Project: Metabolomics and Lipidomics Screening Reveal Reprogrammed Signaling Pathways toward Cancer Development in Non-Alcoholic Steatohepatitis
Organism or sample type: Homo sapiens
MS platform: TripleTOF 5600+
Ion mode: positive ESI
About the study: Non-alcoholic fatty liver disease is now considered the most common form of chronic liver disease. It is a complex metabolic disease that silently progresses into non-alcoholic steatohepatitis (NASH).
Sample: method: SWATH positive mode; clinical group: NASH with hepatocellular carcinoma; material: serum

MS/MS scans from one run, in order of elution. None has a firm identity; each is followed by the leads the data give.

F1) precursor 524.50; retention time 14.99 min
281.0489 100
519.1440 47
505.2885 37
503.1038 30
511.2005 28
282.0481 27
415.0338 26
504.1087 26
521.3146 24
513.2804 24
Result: Reads as siloxane background ion. This scan alone may not settle the call.

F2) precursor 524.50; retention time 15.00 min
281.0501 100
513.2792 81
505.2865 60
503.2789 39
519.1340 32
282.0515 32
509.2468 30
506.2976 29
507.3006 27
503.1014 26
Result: Reads as siloxane background ion. This scan alone may not settle the call.

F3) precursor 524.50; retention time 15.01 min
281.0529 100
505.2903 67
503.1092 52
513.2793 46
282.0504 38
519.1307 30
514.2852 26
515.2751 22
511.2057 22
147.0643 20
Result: Reads as siloxane background ion. This scan alone may not settle the call.

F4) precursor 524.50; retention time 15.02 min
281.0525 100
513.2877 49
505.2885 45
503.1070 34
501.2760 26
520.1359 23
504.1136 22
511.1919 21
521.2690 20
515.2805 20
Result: Reads as siloxane background ion. This scan alone may not settle the call.

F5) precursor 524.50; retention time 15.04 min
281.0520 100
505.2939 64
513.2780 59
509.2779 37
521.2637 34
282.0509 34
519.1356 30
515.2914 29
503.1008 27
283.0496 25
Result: Reads as siloxane background ion. This scan alone may not settle the call.

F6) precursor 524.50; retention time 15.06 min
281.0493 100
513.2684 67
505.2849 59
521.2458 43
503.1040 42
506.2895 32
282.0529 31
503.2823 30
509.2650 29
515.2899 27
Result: Reads as siloxane background ion. This scan alone may not settle the call.

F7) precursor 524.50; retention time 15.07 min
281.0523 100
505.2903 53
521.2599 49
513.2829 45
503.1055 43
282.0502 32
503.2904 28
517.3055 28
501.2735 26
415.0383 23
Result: Reads as siloxane background ion. This scan alone may not settle the call.

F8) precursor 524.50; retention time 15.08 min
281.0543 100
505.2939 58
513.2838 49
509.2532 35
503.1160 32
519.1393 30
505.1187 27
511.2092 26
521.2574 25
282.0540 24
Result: Reads as siloxane background ion. This scan alone may not settle the call.
